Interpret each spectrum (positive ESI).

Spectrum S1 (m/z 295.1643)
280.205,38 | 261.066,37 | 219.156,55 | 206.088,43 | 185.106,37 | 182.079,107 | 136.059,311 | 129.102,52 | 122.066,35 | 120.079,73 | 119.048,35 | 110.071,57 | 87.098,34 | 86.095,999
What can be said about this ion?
Assigned ions: 182.079 C9H12NO3+, 136.059 C4H10NO4+, 120.079 C8H10N+, 86.095 C5H12N+. Likely H-Leu-Tyr-OH, CC(C)CC(N)C(=O)NC(Cc1ccc(O)cc1)C(=O)O or a close isomer (C15H22N2O4, [M+H]+). Likely class: Carboxylic acids and derivatives. Estimated probability 0.74. Eluted at 61 s.
Possible structures for C15H22N2O4 [M+H]+ (probability): H-Leu-Tyr-OH, CC(C)CC(N)C(=O)NC(Cc1ccc(O)cc1)C(=O)O: 0.24; Ile-Tyr, CCC(C)C(N)C(=O)NC(Cc1ccc(O)cc1)C(=O)O: 0.13; not listed: 0.63

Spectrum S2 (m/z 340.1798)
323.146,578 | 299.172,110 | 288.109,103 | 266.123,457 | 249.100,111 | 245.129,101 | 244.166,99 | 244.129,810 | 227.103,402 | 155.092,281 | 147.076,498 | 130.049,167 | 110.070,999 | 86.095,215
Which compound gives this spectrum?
Tentatively Alogliptin, Cn1c(=O)cc(N2CCCC(N)C2)n(Cc2ccccc2C#N)c1=O or a related isomer (C18H21N5O2, [M+H]+). A better scan would help confirm this. Estimated probability 0.61. Eluted at 57 s.
Possible structures for C18H21N5O2 [M+H]+ (probability): Alogliptin, Cn1c(=O)cc(N2CCCC(N)C2)n(Cc2ccccc2C#N)c1=O: 0.34; not listed: 0.66

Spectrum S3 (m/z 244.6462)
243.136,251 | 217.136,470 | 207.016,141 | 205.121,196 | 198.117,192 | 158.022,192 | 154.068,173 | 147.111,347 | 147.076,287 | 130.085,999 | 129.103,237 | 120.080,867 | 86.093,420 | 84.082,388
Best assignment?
Unassigned. Eluted at 61 s.

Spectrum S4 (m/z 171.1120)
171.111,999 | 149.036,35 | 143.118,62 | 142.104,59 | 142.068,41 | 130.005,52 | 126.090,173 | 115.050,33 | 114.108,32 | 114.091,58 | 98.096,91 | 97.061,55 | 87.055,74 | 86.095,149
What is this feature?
Neutral losses: CO to 143.118, CH3NO to 126.090, C4H8 to 115.050. Peaks explained: 126.090 C7H12NO+, 98.096 C6H12N+, 86.095 C5H12N+. Ion C8H15N2O2+, likely [M+H]+ of C8H14N2O2; structure open. Likely class: Carboxylic acids and derivatives. Estimated probability 0.87. Eluted at 63 s.
Possible structures for C8H14N2O2 [M+H]+ (probability): Levetiracetam, CCC(C(N)=O)N1CCCC1=O: 0.34; 2-methyl-5-propan-2-yl-2,5-dihydropyrazine-3,6-diol, CC1N=C(O)C(C(C)C)N=C1O: 0.19; 3-butylpiperazine-2,5-dione, CCCCC1NC(=O)CNC1=O: 0.04; not listed: 0.43

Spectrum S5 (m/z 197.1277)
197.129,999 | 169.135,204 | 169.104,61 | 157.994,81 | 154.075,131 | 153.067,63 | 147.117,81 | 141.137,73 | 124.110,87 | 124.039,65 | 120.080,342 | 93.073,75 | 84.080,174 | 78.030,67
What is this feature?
Main product ions: 169.135 C9H17N2O+, 120.080 C8H10N+. Ion formula probably C10H17N2O2+. Estimated probability 0.51. Eluted at 58 s.

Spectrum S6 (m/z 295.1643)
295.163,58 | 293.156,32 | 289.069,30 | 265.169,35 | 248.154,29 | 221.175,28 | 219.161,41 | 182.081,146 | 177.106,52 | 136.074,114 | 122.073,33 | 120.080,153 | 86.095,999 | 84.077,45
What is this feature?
Peaks explained: 182.081 C9H12NO3+, 136.074 C8H10NO+, 120.080 C8H10N+, 86.095 C5H12N+. Tentatively H-Leu-Tyr-OH, CC(C)CC(N)C(=O)NC(Cc1ccc(O)cc1)C(=O)O or a related isomer (C15H22N2O4, [M+H]+). Likely class: Carboxylic acids and derivatives. Estimated probability 0.63. Eluted at 60 s.
Possible structures for C15H22N2O4 [M+H]+ (probability): H-Leu-Tyr-OH, CC(C)CC(N)C(=O)NC(Cc1ccc(O)cc1)C(=O)O: 0.63; Ile-Tyr, CCC(C)C(N)C(=O)NC(Cc1ccc(O)cc1)C(=O)O: 0.12; not listed: 0.25

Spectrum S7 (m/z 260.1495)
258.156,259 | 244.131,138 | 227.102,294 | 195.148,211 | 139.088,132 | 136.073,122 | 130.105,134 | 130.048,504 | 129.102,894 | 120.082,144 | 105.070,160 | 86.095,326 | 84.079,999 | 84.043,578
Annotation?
Ion formula probably C12H22NO5+. The call may need more than this one scan. Estimated probability 0.63. Eluted at 58 s.

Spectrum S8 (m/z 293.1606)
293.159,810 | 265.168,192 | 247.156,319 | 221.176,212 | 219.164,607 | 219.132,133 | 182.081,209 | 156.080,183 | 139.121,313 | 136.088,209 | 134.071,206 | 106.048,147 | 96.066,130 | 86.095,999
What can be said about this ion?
Neutral losses: CH2O2 to 247.156. Composition C14H21N4O3+; not identified further. Likely class: Carboxylic acids and derivatives. A better scan would help confirm this. Estimated probability 0.97. Eluted at 59 s.

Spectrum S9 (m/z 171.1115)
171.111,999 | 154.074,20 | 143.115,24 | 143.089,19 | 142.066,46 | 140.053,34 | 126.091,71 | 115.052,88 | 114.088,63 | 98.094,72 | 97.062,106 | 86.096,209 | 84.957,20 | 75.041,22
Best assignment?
Composition C8H15N2O2+; not identified further. A better scan would help confirm this. Eluted at 56 s.

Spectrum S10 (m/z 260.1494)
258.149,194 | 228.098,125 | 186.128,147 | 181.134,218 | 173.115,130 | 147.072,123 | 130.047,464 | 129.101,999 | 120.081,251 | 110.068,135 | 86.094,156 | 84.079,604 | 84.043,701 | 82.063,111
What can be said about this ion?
Low-mass fragments fit 120.081 C8H10N+, 84.079 C5H10N+. Possible markers: 120.081 (phenylalanine immonium), 84.079 (lysine or pipecolate immonium). Eluted at 57 s.

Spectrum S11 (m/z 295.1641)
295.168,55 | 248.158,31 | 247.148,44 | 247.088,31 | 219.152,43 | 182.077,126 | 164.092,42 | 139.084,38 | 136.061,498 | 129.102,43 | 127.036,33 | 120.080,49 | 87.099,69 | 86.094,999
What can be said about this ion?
Composition C15H23N2O4+; not identified further. A better scan would help confirm this. Much of the strong signal is not assigned to this ion. Eluted at 62 s.

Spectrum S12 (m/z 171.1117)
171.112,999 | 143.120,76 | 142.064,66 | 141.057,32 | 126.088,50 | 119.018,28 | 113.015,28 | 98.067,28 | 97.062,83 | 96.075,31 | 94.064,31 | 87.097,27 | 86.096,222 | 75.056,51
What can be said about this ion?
Composition C8H15N2O2+; not identified further. A better scan would help confirm this. Eluted at 56 s.

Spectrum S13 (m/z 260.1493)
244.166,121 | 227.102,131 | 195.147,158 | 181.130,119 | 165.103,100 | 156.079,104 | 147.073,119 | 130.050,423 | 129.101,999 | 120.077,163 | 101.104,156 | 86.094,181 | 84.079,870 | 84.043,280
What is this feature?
Ion formula probably C12H22NO5+. The call may need more than this one scan. Eluted at 58 s.

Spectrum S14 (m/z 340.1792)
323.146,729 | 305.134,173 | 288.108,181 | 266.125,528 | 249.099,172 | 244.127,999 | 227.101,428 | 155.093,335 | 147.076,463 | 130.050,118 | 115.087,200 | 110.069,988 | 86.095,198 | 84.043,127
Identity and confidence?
Ion formula probably C18H22N5O2+. A better scan would help confirm this. Much of the strong signal is not assigned to this ion. Eluted at 57 s.

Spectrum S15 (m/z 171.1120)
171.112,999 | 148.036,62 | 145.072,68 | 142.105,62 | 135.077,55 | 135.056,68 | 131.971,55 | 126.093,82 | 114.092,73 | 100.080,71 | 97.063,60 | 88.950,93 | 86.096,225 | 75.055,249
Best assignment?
Composition C8H15N2O2+; not identified further. A better scan would help confirm this. Eluted at 57 s.

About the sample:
Acquired on: maXis 4G
Sample: run type: blank
Project: AMG Bloom Attack
Accession: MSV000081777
